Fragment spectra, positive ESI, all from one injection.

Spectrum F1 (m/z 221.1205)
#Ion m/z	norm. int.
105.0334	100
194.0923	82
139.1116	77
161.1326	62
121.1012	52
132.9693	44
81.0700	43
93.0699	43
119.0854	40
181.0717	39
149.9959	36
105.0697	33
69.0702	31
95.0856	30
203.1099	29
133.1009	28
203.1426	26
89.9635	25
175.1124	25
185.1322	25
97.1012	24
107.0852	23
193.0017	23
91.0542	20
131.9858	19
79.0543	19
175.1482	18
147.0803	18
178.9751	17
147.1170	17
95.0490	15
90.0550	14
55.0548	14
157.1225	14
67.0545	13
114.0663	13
Ion formula probably C10H21O3S+. Another ion of the same compound would help confirm this. Retention 206 s.

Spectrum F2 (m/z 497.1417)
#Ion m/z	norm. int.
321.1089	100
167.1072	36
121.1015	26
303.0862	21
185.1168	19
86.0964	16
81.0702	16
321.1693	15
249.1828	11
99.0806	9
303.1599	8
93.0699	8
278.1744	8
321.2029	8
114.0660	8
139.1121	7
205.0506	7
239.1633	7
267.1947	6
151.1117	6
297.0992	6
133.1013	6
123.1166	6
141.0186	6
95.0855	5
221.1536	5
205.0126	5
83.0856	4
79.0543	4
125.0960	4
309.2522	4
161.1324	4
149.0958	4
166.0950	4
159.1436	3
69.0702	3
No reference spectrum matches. Formula: undetermined. Losses from the precursor: C6H8O6 to 321.1089. Low-mass fragments fit 167.1072 C10H15O2+, 151.1117 C10H15O+, 141.0186 C6H5O4+, 139.1121 C9H15O+, 133.1013 C10H13+, 123.1166 C9H15+, 121.1015 C9H13+, 114.0660 C4H8N3O+, 99.0806 C6H11O+, 95.0855 C7H11+, 93.0699 C7H9+, 86.0964 C5H12N+, 81.0702 C6H9+. Possible markers: 86.0964 (leucine or isoleucine immonium). Retention 212 s.

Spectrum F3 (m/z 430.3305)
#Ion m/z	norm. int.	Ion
430.3319	100	C27H44NO3+ precursor
255.1565	86
191.1065	80	C12H15O2+
147.1168	38	C11H15+
109.1013	33	C8H13+
107.0854	29	C8H11+
145.1010	28	C11H13+
219.1376	27	C14H19O2+
159.1168	27	C12H15+
161.1324	26	C12H17+
105.0698	21	C8H9+
125.0960	21	C8H13O+
127.0366	21
219.1016	20	C13H15O3+
201.1274	19	C14H17O+
114.0666	19
121.1010	19	C9H13+
119.0856	18	C9H11+
141.0183	18
81.0701	17	C6H9+
195.1015	17	C11H15O3+
235.1689	17	C15H23O2+
95.0857	16	C7H11+
163.0751	16	C10H11O2+
219.1749	16	C15H23O+
153.1277	15	C10H17O+
201.1640	14	C15H21+
111.0804	14	C7H11O+
148.1203	14
217.1586	13	C15H21O+
85.0286	13	C4H5O2+
71.0495	13	C4H7O+
93.0699	13	C7H9+
137.0597	12	C8H9O2+
189.1641	12	C14H21+
133.1010	12	C10H13+
Ion formula probably C27H44NO3+. Confidence 0.63. Retention 212 s.

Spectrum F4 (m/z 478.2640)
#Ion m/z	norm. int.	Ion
85.0285	100	C4H5O2+
478.2640	30	C22H40NO10+ precursor
302.2316	16	C16H32NO4+
243.1589	12	C13H23O4+
303.0858	10
71.0857	7	C5H11+
249.1848	6	C16H25O2+
177.0545	5	C10H9O3+
61.0401	4
97.0284	4
57.0703	3
153.0181	3
Ion formula probably C22H40NO10+. Confidence 0.77. Retention 220 s.

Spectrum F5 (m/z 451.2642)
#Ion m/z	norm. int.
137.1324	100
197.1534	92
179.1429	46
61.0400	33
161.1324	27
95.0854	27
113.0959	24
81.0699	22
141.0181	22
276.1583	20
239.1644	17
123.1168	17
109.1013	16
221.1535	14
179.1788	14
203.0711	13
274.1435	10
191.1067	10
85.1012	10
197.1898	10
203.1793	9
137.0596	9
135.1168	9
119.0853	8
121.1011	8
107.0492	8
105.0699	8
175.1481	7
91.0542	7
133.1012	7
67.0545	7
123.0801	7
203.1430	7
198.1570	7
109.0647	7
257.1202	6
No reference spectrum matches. Formula candidates: C20H39N2O9+, score 0.29. Low-mass fragments fit 161.1324 C12H17+, 137.1324 C10H17+, 135.1168 C10H15+, 133.1012 C10H13+, 123.1168 C9H15+, 121.1011 C9H13+, 119.0853 C9H11+, 109.1013 C8H13+, 109.0647 C7H9O+, 107.0492 C7H7O+, 105.0699 C8H9+, 95.0854 C7H11+, 91.0542 C7H7+, 85.1012 C6H13+, 81.0699 C6H9+, 67.0545 C5H7+. Retention 220 s.

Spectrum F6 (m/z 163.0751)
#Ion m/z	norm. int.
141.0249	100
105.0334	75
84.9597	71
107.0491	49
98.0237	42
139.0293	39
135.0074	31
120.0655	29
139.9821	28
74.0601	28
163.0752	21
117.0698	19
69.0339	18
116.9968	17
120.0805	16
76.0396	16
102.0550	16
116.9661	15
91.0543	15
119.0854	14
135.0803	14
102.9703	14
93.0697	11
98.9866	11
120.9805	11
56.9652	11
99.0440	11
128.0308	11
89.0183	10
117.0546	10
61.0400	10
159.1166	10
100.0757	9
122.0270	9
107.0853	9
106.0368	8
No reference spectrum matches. Formula: undetermined. Losses from the precursor: CO to 135.0803, CO2 to 119.0854, CH2O2 to 117.0698. Low-mass fragments fit 119.0854 C9H11+, 117.0698 C9H9+, 107.0853 C8H11+, 107.0491 C7H7O+, 100.0757 C5H10NO+, 93.0697 C7H9+, 91.0543 C7H7+, 69.0339 C4H5O+. Retention 221 s.

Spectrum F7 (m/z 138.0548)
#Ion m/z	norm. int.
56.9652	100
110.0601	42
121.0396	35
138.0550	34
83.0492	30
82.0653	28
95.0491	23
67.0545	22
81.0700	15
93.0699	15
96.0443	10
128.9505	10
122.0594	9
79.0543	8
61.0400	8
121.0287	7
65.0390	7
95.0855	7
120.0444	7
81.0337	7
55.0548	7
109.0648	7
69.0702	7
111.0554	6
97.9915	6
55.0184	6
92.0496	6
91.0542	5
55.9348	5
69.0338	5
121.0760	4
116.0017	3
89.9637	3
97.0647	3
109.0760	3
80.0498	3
Composition C7H8NO2+; not identified further. Retention 224 s.

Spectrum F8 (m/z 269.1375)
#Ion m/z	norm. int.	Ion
233.1173	100	C14H17O3+ (2 H2O lost)
129.0546	96	C6H9O3+
154.0863	62
191.1071	56	C12H15O2+ (C2H6O3 lost)
111.0440	53	C6H7O2+
251.1276	51	C14H19O4+ (H2O lost)
145.1008	45	C11H13+
215.1063	45	C14H15O2+ (3 H2O lost)
81.0700	43	C6H9+
149.0963	42	C10H13O+
187.1123	40	C13H15O+ (CH6O4 lost)
131.0854	40	C10H11+
91.0541	36	C7H7+
105.0699	35	C8H9+
173.0963	33	C12H13O+ (C2H8O4 lost)
93.0700	33	C7H9+
133.1014	33	C10H13+
107.0856	32	C8H11+
107.0488	30	C7H7O+
121.0646	30	C8H9O+
121.1011	27	C9H13+
205.1220	27	C13H17O2+ (CH2O2 + H2O lost)
233.1536	26
159.1165	26	C12H15+
97.0648	26	C6H9O+
169.1013	24	C13H13+
95.0854	24	C7H11+
61.0401	24
133.0650	24	C9H9O+
123.0805	22	C8H11O+
69.0702	21	C5H9+
69.0338	20	C4H5O+
67.0546	19	C5H7+
119.0851	17	C9H11+
109.1009	17	C8H13+
137.0596	17	C8H9O2+
C14H21O5+; most likely C14H20O5 as [M+H]+. No structure assigned. Confidence 0.79. Retention 226 s.

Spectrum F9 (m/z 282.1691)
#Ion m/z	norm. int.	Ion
61.0400	100
81.0701	38	C6H9+
123.1168	29	C9H15+
119.0856	25	C9H11+
95.0856	25	C7H11+
67.0545	14	C5H7+
247.1705	12
263.1640	12
150.0778	11
93.0698	11	C7H9+
133.1011	11	C10H13+
147.1167	10	C11H15+
105.0701	10	C8H9+
107.0854	10	C8H11+
245.1523	10
282.1729	10	C15H24NO4+ precursor
79.0545	10	C6H7+
202.1065	10	C9H16NO4+ (C6H8 lost)
219.1376	9	C14H19O2+ (CH5NO2 lost)
218.0822	9
58.0655	9
121.1013	9	C9H13+
109.1008	9	C8H13+
159.1170	8	C12H15+
113.0595	8	C6H9O2+
95.0489	8	C6H7O+
145.1015	8	C11H13+
123.0802	8	C8H11O+
131.0859	8	C10H11+
97.0649	8	C6H9O+
83.0488	8	C5H7O+
227.1444	7
135.1165	7	C10H15+
125.0595	7	C7H9O2+
157.1010	7	C12H13+
147.0807	7	C10H11O+
Ion formula probably C15H24NO4+. Confidence 0.83. Retention 229 s.

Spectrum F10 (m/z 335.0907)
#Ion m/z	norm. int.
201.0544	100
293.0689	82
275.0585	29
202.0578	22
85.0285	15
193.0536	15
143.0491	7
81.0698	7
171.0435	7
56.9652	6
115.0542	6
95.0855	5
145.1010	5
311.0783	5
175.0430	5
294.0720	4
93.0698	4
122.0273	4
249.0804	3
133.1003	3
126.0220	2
Reads as metal adduct ion. Confidence 0.52. Retention 230 s.

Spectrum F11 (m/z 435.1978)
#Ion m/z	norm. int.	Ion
199.0212	100	C6H8NaO6+
259.1667	60	C15H24NaO2+
207.1379	23	C13H19O2+
243.1585	17	C13H23O4+
95.0856	15	C7H11+
223.1691	15	C14H23O2+
161.1325	13	C12H17+
81.0699	13	C6H9+
121.1010	12	C9H13+
187.1479	11	C14H19+
205.1585	11	C14H21O+
435.2001	10	C21H32NaO8+ precursor
135.1168	10	C10H15+
93.0699	10	C7H9+
179.1427	10	C12H19O+
259.1294	9	C14H20NaO3+
225.1488	9	C13H21O3+
181.0110	9	C6H6NaO5+
258.2065	9
107.0855	8	C8H11+
177.1636	8	C13H21+
109.1009	6	C8H13+
123.1162	6	C9H15+
163.1481	4
147.1169	4
277.1776	4
79.0543	3
105.0698	3
141.0182	3
189.1277	3
119.0854	3
67.0547	3
151.1120	3
85.0285	3
241.1796	3
200.0242	3
Ion formula probably C21H32NaO8+. Confidence 0.83. Retention 238 s.

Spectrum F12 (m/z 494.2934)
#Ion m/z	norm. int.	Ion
414.3368	100	C27H44NO2+ (SO3 lost)
494.2933	23	C27H44NO5S+ precursor
396.3268	22	C27H42NO+ (H2O4S lost)
317.1798	18	C19H27NOS+•
415.3399	17
163.1480	10	C12H19+
81.0699	9	C6H9+
123.1165	9	C9H15+
161.1320	8	C12H17+
121.1008	8	C9H13+
319.1865	8
95.0854	7	C7H11+
221.1545	7	C14H21O2+
138.0548	7	C7H8NO2+
397.3292	7
318.1719	7	C15H28NO4S+
126.0546	6	C6H8NO2+
107.0854	6	C8H11+
223.1690	6	C14H23O2+
247.1696	6	C16H23O2+
135.1163	6	C10H15+
133.0881	6
107.0489	5	C7H7O+
319.1526	5	C18H23O5+
147.1156	5
480.7169	5
265.2156	5	C17H29O2+
265.1794	5	C16H25O3+
287.2925	4
109.1010	4	C8H13+
133.0647	4	C9H9O+
Ion formula probably C27H44NO5S+. Confidence 0.78. Retention 239 s.

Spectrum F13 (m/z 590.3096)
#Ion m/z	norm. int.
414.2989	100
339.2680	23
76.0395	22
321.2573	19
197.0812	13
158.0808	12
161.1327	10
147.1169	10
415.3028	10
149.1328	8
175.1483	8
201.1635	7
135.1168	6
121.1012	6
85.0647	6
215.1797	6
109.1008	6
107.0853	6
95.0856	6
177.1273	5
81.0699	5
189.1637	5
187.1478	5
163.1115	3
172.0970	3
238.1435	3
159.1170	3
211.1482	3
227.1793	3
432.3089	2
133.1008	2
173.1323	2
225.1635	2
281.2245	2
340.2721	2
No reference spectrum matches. Formula candidates: C35H44NO7+, score 0.24. Low-mass fragments fit 161.1327 C12H17+, 149.1328 C11H17+, 147.1169 C11H15+, 135.1168 C10H15+, 121.1012 C9H13+, 109.1008 C8H13+, 107.0853 C8H11+, 95.0856 C7H11+, 85.0647 C5H9O+, 81.0699 C6H9+, 76.0395 C2H6NO2+. Retention 243 s.

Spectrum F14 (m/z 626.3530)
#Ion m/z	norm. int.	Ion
414.3003	100	C26H40NO3+
339.2687	35	C24H35O+
76.0395	30	C2H6NO2+
201.1635	24	C15H21+
321.2572	20	C24H33+
158.0812	19	C7H12NO3+
147.1166	14	C11H15+
415.3046	13
161.1326	12	C12H17+
215.1793	12	C16H23+
175.1485	12	C13H19+
135.1168	10	C10H15+
177.1277	9	C12H17O+
149.1329	6	C11H17+
81.0701	6	C6H9+
189.1641	5	C14H21+
211.1475	5	C16H19+
121.1010	5	C9H13+
231.1405	5
141.0185	4	C6H5O4+
159.1165	4	C12H15+
119.0854	4
95.0856	4
252.1603	3
105.0701	3
199.1465	3
377.3846	3
163.1469	3
109.1014	3
340.2718	3
450.7395	3
229.1962	3
534.4540	3
238.1457	3
133.1013	2
93.0697	2
Tentatively Glycochenodeoxycholic acid 3-glucuronide, CC(CCC(=O)NCC(=O)O)C1CCC2C3C(O)CC4CC(OC5OC(C(=O)O)C(O)C(O)C5O)CCC4(C)C3CCC12C or a related isomer (C32H51NO11, [M+H]+). Likely class: Steroids and steroid derivatives. Confidence 0.51. Retention 246 s.
Possible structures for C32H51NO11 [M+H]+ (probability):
Glycochenodeoxycholic acid 3-glucuronide, CC(CCC(=O)NCC(=O)O)C1CCC2C3C(O)CC4CC(OC5OC(C(=O)O)C(O)C(O)C5O)CCC4(C)C3CCC12C 12%
CC(CCC(=O)NCC(=O)O)C1CCC2C3CCC4CC(OC5OC(C(=O)O)C(O)C(O)C5O)CCC4(C)C3CC(O)C12C (in silico) 4%
other 84%

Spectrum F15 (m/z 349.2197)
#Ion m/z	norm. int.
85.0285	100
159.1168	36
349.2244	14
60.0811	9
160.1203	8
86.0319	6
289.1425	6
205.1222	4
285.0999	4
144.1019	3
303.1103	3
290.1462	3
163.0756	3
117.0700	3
Composition C20H30NO4+; not identified further. Likely class: Fatty Acyls. What was isolated is the M+1 isotope of that ion. Confidence 0.94. Retention 250 s.

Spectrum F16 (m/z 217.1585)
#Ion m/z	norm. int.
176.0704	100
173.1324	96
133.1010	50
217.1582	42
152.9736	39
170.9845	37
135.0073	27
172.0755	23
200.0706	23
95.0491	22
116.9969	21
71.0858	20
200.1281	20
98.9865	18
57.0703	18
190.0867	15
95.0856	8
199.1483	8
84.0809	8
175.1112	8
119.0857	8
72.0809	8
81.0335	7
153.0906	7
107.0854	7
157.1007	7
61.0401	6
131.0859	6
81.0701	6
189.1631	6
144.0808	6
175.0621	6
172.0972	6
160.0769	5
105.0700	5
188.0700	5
Composition C15H21O+; not identified further. A better scan would help confirm this. Retention 254 s.

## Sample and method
Organism or sample type: Homo sapiens
Mass spectrometer: Q Exactive
This injection: clinical group: type 1 diabetes, overweight; material: urine; method: C18 RP-UHPLC, positive mode, Q Exactive
Project: IIN - Seed Urine Data
Tags: Urine, Diabetes, Human
MassIVE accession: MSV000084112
